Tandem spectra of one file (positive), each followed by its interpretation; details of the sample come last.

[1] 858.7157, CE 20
peak 109.028 I=8 C6H5O2+
peak 109.100 I=8 C8H13+
peak 111.046 I=4 C6H7O2+
peak 112.113 I=7
peak 126.062 I=3
peak 127.037 I=10
peak 127.044 I=13
peak 137.131 I=4
peak 145.053 I=19
peak 247.230 I=4
peak 250.258 I=4
peak 255.221 I=5
peak 267.269 I=31 C18H35O+
peak 268.267 I=4
peak 273.257 I=5 C20H33+
peak 285.278 I=14 C18H37O2+
peak 311.287 I=5
peak 393.293 I=4
peak 395.367 I=20 C29H47+
peak 396.374 I=4
peak 411.294 I=22
peak 411.316 I=28
peak 412.323 I=6 C27H42NO2+
peak 429.320 I=100
peak 430.294 I=6 C26H40NO4+
peak 430.315 I=17
peak 430.335 I=19 C27H44NO3+
peak 431.323 I=4
peak 558.433 I=3
peak 673.575 I=5 C43H77O5+
peak 715.649 I=34 C43H87O7+
peak 715.674 I=12
peak 716.669 I=66
peak 717.450 I=5
peak 717.662 I=12
peak 823.689 I=3
Call: Ion formula probably C53H96NO7+. Estimated probability 0.62. tR 6.5 min.

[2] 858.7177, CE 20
peak 109.031 I=5
peak 109.100 I=8 C8H13+
peak 111.114 I=21
peak 112.123 I=7
peak 123.116 I=7 C9H15+
peak 127.030 I=8
peak 127.042 I=25
peak 139.149 I=5 C10H19+
peak 145.049 I=8 C6H9O4+
peak 145.055 I=10
peak 162.138 I=12
peak 169.162 I=8
peak 255.212 I=9 C19H27+
peak 257.189 I=8 C18H25O+
peak 267.271 I=23 C18H35O+
peak 268.270 I=9
peak 268.285 I=5
peak 329.229 I=5
peak 393.300 I=6 C24H41O4+
peak 395.371 I=16 C29H47+
peak 396.369 I=7
peak 411.305 I=17 C31H39+
peak 411.321 I=34
peak 412.306 I=15 C23H42NO5+
peak 413.323 I=11
peak 429.317 I=100
peak 430.313 I=15
peak 430.342 I=13
peak 715.654 I=20 C47H87O4+
peak 715.690 I=6 C48H91O3+
peak 716.661 I=97 C46H86NO4+
peak 717.626 I=10
peak 717.670 I=23 C47H89O4+
peak 718.675 I=13 C46H88NO4+
peak 856.676 I=9
peak 858.712 I=5 precursor
Call: Ion formula probably C53H96NO7+. Estimated probability 0.60. tR 6.5 min.

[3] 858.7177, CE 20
peak 109.028 I=6 C6H5O2+
peak 109.105 I=11
peak 117.091 I=9 C6H13O2+
peak 123.118 I=4 C9H15+
peak 127.041 I=39
peak 133.102 I=4 C10H13+
peak 137.127 I=3
peak 145.056 I=8
peak 147.122 I=4
peak 198.235 I=4
peak 249.243 I=4
peak 263.251 I=4
peak 267.266 I=22 C18H35O+
peak 267.280 I=5
peak 285.244 I=4
peak 357.320 I=4
peak 375.285 I=5 C24H39O3+
peak 377.110 I=5
peak 395.349 I=9 C25H47O3+
peak 395.369 I=22 C29H47+
peak 396.365 I=8 C28H46N+
peak 411.285 I=8
peak 411.316 I=33
peak 412.308 I=9 C23H42NO5+
peak 429.324 I=100 C24H45O6+
peak 430.306 I=8
peak 430.323 I=21
peak 431.330 I=5
peak 634.423 I=3
peak 715.674 I=23
peak 716.619 I=14 C45H82NO5+
peak 716.672 I=78
peak 717.670 I=13 C47H89O4+
peak 718.622 I=3
peak 718.655 I=4 C42H88NO7+
peak 824.678 I=16 C52H90NO6+ loss of CH6O
Call: Ion formula probably C53H96NO7+. Estimated probability 0.75. tR 6.5 min.

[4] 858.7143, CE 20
peak 109.031 I=7
peak 123.116 I=5 C9H15+
peak 127.040 I=10 C6H7O3+
peak 137.129 I=3
peak 137.139 I=3
peak 145.023 I=5
peak 145.064 I=6 C10H9O+
peak 149.140 I=3
peak 154.130 I=6
peak 193.201 I=3
peak 205.194 I=3
peak 267.256 I=7
peak 267.274 I=27
peak 268.232 I=3
peak 268.277 I=3
peak 269.263 I=4
peak 285.268 I=6
peak 285.283 I=4
peak 286.272 I=20 C17H36NO2+
peak 286.288 I=5
peak 395.364 I=25 C29H47+
peak 396.353 I=5
peak 396.377 I=10
peak 411.310 I=34 C24H43O5+
peak 411.338 I=4
peak 412.320 I=6 C27H42NO2+
peak 429.324 I=85
peak 430.327 I=23
peak 430.906 I=4
peak 431.336 I=6 C24H47O6+
peak 439.249 I=3
peak 715.644 I=19
peak 716.666 I=100 C50H86NO+
peak 717.656 I=29
peak 718.673 I=4
peak 828.244 I=4
Call: Ion formula probably C53H96NO7+. This scan alone may not settle the call. Estimated probability 0.74. tR 6.5 min.

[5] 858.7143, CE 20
peak 102.865 I=5
peak 109.105 I=7
peak 117.011 I=6
peak 127.037 I=12 C6H7O3+
peak 128.039 I=5
peak 128.067 I=4
peak 137.133 I=5 C10H17+
peak 145.045 I=3
peak 145.053 I=7
peak 151.149 I=5 C11H19+
peak 154.172 I=3
peak 161.132 I=26 C12H17+
peak 182.863 I=3
peak 184.073 I=3
peak 267.268 I=25 C18H35O+
peak 267.286 I=4
peak 268.264 I=3
peak 268.275 I=6
peak 285.279 I=7 C18H37O2+
peak 395.374 I=6
peak 395.392 I=3
peak 396.376 I=3
peak 397.365 I=5 C25H49O3+
peak 411.303 I=11 C31H39+
peak 411.325 I=16 C28H43O2+
peak 412.322 I=6 C27H42NO2+
peak 429.301 I=14 C27H41O4+
peak 429.323 I=71 C24H45O6+
peak 430.329 I=16
peak 715.674 I=29
peak 716.660 I=100 C46H86NO4+
peak 716.737 I=6
peak 717.664 I=29
peak 718.635 I=6 C45H84NO5+
peak 718.691 I=4
peak 823.662 I=6
Call: Composition C53H96NO7+; not identified further. This scan alone may not settle the call. Estimated probability 0.94. tR 6.5 min.

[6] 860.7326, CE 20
peak 109.032 I=6
peak 109.105 I=6
peak 111.117 I=5 C8H15+
peak 125.134 I=3
peak 127.011 I=4
peak 127.035 I=17
peak 127.043 I=18
peak 127.052 I=2
peak 128.039 I=2
peak 135.114 I=2
peak 145.040 I=27
peak 145.055 I=5
peak 163.154 I=3
peak 177.094 I=3
peak 184.079 I=3
peak 191.181 I=2
peak 217.183 I=3
peak 233.233 I=2
peak 249.253 I=4
peak 267.267 I=17 C18H35O+
peak 267.281 I=11
peak 268.272 I=3
peak 285.274 I=3
peak 286.287 I=4
peak 316.304 I=4
peak 397.383 I=41 C29H49+
peak 398.374 I=7
peak 398.395 I=2
peak 399.379 I=5 C25H51O3+
peak 411.297 I=14
peak 411.316 I=24
peak 412.320 I=7
peak 429.320 I=100 C24H45O6+
peak 430.324 I=20
peak 431.324 I=6
peak 716.678 I=4
Call: Ion formula probably C53H98NO7+. Class: Steroids and steroid derivatives. Estimated probability 0.69. tR 6.6 min.

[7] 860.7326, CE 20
peak 109.028 I=9 C6H5O2+
peak 109.108 I=5
peak 111.114 I=3
peak 119.085 I=4 C9H11+
peak 121.106 I=3
peak 126.058 I=4
peak 127.039 I=26 C6H7O3+
peak 128.050 I=3
peak 137.137 I=3
peak 145.051 I=23 C6H9O4+
peak 147.115 I=22 C11H15+
peak 149.130 I=6
peak 151.154 I=3
peak 181.156 I=5
peak 189.148 I=2
peak 189.167 I=3
peak 203.182 I=7
peak 207.182 I=3
peak 214.990 I=4
peak 267.268 I=43 C18H35O+
peak 268.275 I=54
peak 283.275 I=6
peak 285.275 I=4
peak 397.382 I=42 C29H49+
peak 398.387 I=4
peak 399.377 I=3
peak 399.389 I=6
peak 411.167 I=3
peak 411.304 I=18 C31H39+
peak 411.319 I=20
peak 412.314 I=12
peak 429.264 I=3
peak 429.305 I=33
peak 429.328 I=100
peak 430.323 I=51
peak 431.310 I=7
Call: Ion formula probably C53H98NO7+. Class: Steroids and steroid derivatives. Estimated probability 0.65. tR 6.6 min.

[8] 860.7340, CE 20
peak 109.025 I=6
peak 109.032 I=3
peak 109.104 I=2
peak 112.116 I=2
peak 123.116 I=2
peak 127.036 I=18
peak 127.042 I=15
peak 135.116 I=5 C10H15+
peak 137.130 I=3
peak 145.049 I=13 C6H9O4+
peak 149.135 I=2
peak 151.149 I=3
peak 161.130 I=4
peak 165.107 I=3
peak 187.145 I=5
peak 189.162 I=2
peak 267.262 I=17
peak 267.284 I=2
peak 268.269 I=3
peak 285.268 I=8
peak 286.287 I=7
peak 315.299 I=5
peak 393.316 I=2
peak 397.381 I=38 C29H49+
peak 398.363 I=2
peak 398.387 I=11
peak 402.098 I=3
peak 411.311 I=28 C24H43O5+
peak 412.307 I=7 C23H42NO5+
peak 412.325 I=2
peak 413.318 I=4
peak 429.324 I=100
peak 430.321 I=44
peak 827.709 I=2
Call: Composition C53H98NO7+; not identified further. This scan alone may not settle the call. Estimated probability 0.94. tR 6.6 min.

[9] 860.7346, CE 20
peak 109.025 I=9
peak 109.096 I=5
peak 110.888 I=4
peak 125.130 I=2
peak 127.042 I=56
peak 135.116 I=2
peak 136.120 I=2
peak 137.132 I=9 C10H17+
peak 145.051 I=3
peak 154.169 I=4
peak 161.128 I=3
peak 161.142 I=12
peak 163.152 I=3
peak 203.176 I=2
peak 215.174 I=2
peak 247.243 I=3
peak 266.090 I=4
peak 267.267 I=56 C18H35O+
peak 285.273 I=4
peak 299.284 I=4
peak 314.274 I=2
peak 315.298 I=4
peak 397.378 I=32
peak 398.386 I=18
peak 399.393 I=2
peak 411.269 I=5 C30H35O+
peak 411.309 I=42
peak 412.320 I=4
peak 428.317 I=4 C27H42NO3+
peak 429.306 I=46
peak 429.326 I=100
peak 430.324 I=43
peak 431.327 I=3
peak 825.711 I=7
peak 826.687 I=5 C52H92NO6+ loss of CH6O
peak 860.738 I=2 precursor
Call: Ion formula probably C53H98NO7+. Estimated probability 0.75. tR 6.6 min.

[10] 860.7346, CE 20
peak 109.030 I=5 C6H5O2+
peak 127.041 I=11
peak 145.049 I=13 C6H9O4+
peak 149.134 I=3
peak 161.140 I=6
peak 162.139 I=2
peak 203.183 I=3
peak 244.233 I=3
peak 249.256 I=3
peak 259.825 I=5
peak 267.249 I=4
peak 267.270 I=13 C18H35O+
peak 275.269 I=2
peak 285.273 I=5
peak 285.290 I=5
peak 286.285 I=4
peak 397.385 I=31 C29H49+
peak 398.394 I=6
peak 411.309 I=29
peak 412.297 I=2
peak 412.314 I=7
peak 428.337 I=2
peak 429.320 I=100
peak 430.298 I=3
peak 430.325 I=16
Call: C53H98NO7+; most likely C53H94O7 as [M+NH4]+. No structure assigned. Estimated probability 0.92. tR 6.6 min.
Possible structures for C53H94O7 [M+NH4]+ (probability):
- CCCCCCCCCCCCCCCCCC(=O)OCC1OC(OC2CCC3(C)C(=CCC4C3CCC3(C)C(C(C)CCC(CC)C(C)C)CCC43)C2)C(O)C(O)C1O (24%)
- CCCCCCCCCCCCCCCCCC(=O)OC1C(OC2CCC3(C)C(=CCC4C3CCC3(C)C(C(C)CCC(CC)C(C)C)CCC43)C2)OC(CO)C(O)C1O (in silico) (4%)
- other (72%)

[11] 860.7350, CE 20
peak 109.024 I=2
peak 111.115 I=2
peak 123.123 I=10
peak 125.128 I=2
peak 127.030 I=5
peak 127.040 I=8 C6H7O3+
peak 137.127 I=2
peak 145.049 I=6 C6H9O4+
peak 149.131 I=3
peak 201.196 I=4
peak 203.181 I=2
peak 243.216 I=2
peak 249.256 I=4 C18H33+
peak 267.265 I=31
peak 267.281 I=4
peak 268.273 I=19
peak 285.282 I=3
peak 315.307 I=2
peak 392.311 I=2
peak 397.387 I=64 C29H49+
peak 398.383 I=7
peak 411.310 I=24 C24H43O5+
peak 411.336 I=3
peak 412.014 I=3
peak 412.253 I=3
peak 412.321 I=3
peak 429.324 I=100
peak 430.334 I=32 C27H44NO3+
peak 431.340 I=3
Call: Composition C53H98NO7+; not identified further. This scan alone may not settle the call. Estimated probability 0.95. tR 6.6 min.

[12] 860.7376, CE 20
peak 109.100 I=3
peak 111.120 I=4
peak 123.115 I=5 C9H15+
peak 127.037 I=37 C6H7O3+
peak 139.151 I=2
peak 145.054 I=2
peak 147.112 I=2
peak 149.132 I=2
peak 175.148 I=6 C13H19+
peak 189.160 I=2
peak 235.242 I=2
peak 243.201 I=3
peak 249.258 I=4
peak 267.263 I=35
peak 271.250 I=3
peak 285.280 I=4
peak 286.276 I=7 C17H36NO2+
peak 397.381 I=18 C29H49+
peak 398.393 I=6
peak 411.306 I=22
peak 411.331 I=4
peak 412.284 I=2
peak 412.310 I=6
peak 429.323 I=100 C24H45O6+
peak 430.297 I=9 C26H40NO4+
peak 430.325 I=20
peak 431.334 I=2
peak 717.632 I=2
Call: [M+NH4]+ of C53H94O7; a weak lead is CCCCCCCCCCCCCCCCCC(=O)OCC1OC(OC2CCC3(C)C(=CCC4C3CCC3(C)C(C(C)CCC(CC)C(C)C)CCC43)C2)C(O)C(O)C1O or something close to it. Class: Steroids and steroid derivatives. Estimated probability 0.67. tR 6.7 min.

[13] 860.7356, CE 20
peak 109.029 I=8 C6H5O2+
peak 109.099 I=12
peak 109.107 I=13
peak 127.038 I=29 C6H7O3+
peak 127.046 I=10
peak 135.114 I=4
peak 145.052 I=10
peak 147.120 I=10
peak 149.124 I=5
peak 161.133 I=15 C12H17+
peak 175.151 I=5
peak 189.171 I=5
peak 215.175 I=6
peak 229.190 I=5
peak 249.253 I=8
peak 267.266 I=42 C18H35O+
peak 268.269 I=5
peak 285.274 I=7
peak 285.289 I=7
peak 393.297 I=8 C24H41O4+
peak 397.369 I=19 C25H49O3+
peak 397.388 I=30
peak 398.391 I=10
peak 411.309 I=60
peak 412.314 I=4
peak 412.329 I=11
peak 429.262 I=5
peak 429.317 I=100
peak 429.336 I=27 C28H45O3+
peak 430.326 I=41
peak 431.348 I=5 C28H47O3+
peak 435.300 I=12
peak 551.509 I=4 C35H67O4+
peak 675.650 I=5
peak 825.677 I=8
peak 843.851 I=5
Call: Ion formula probably C53H98NO7+. Estimated probability 0.68. tR 6.7 min.

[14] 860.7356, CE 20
peak 109.028 I=3
peak 109.102 I=4
peak 121.100 I=2
peak 127.038 I=8 C6H7O3+
peak 127.047 I=2
peak 135.122 I=9
peak 145.045 I=5
peak 161.124 I=2
peak 175.142 I=4
peak 230.187 I=3
peak 249.263 I=6
peak 258.238 I=2
peak 267.260 I=13
peak 267.277 I=8
peak 268.274 I=8
peak 285.273 I=8
peak 286.303 I=2
peak 299.264 I=3
peak 370.310 I=3
peak 397.384 I=13 C29H49+
peak 398.378 I=12 C28H48N+
peak 411.308 I=20
peak 411.329 I=8 C28H43O2+
peak 412.318 I=3
peak 413.320 I=3
peak 429.320 I=100
peak 430.322 I=25
peak 430.840 I=3
peak 431.309 I=3
peak 431.325 I=2
peak 447.058 I=3
peak 825.669 I=6
peak 825.710 I=2
peak 827.715 I=2
Call: [M+NH4]+ of C53H94O7; a weak lead is CCCCCCCCCCCCCCCCCC(=O)OCC1OC(OC2CCC3(C)C(=CCC4C3CCC3(C)C(C(C)CCC(CC)C(C)C)CCC43)C2)C(O)C(O)C1O or something close to it. Estimated probability 0.61. tR 6.7 min.
Possible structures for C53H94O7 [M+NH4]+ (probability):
- CCCCCCCCCCCCCCCCCC(=O)OCC1OC(OC2CCC3(C)C(=CCC4C3CCC3(C)C(C(C)CCC(CC)C(C)C)CCC43)C2)C(O)C(O)C1O (20%)
- other (80%)

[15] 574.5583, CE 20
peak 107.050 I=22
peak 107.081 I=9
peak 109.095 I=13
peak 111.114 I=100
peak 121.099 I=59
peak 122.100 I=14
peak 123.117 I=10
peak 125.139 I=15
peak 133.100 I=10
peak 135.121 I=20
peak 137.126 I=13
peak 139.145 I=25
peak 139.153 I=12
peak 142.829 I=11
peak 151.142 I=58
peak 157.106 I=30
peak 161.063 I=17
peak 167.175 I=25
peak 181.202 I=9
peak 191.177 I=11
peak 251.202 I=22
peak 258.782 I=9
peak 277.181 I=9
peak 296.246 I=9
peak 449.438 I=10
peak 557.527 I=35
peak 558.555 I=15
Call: Ion formula probably C38H72NO2+. This scan alone may not settle the call. Some main peaks are unassigned, so the spectrum may be mixed. tR 6.9 min.

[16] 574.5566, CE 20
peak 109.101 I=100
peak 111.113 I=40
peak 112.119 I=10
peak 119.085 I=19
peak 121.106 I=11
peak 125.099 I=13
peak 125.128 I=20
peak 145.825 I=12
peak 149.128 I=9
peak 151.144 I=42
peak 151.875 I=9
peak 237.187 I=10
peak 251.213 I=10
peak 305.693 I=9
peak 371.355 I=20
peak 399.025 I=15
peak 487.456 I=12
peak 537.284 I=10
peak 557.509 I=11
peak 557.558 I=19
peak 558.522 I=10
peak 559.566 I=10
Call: Ion formula probably C38H72NO2+. This scan alone may not settle the call. Some main peaks are unassigned, so the spectrum may be mixed. tR 6.9 min.

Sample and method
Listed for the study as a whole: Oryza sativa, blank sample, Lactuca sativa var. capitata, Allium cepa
MS platform: Waters Xevo G2 Q-Tof
Sample: organism: Cucurbita pepo var. melopepo; tissue: pericarp
Title: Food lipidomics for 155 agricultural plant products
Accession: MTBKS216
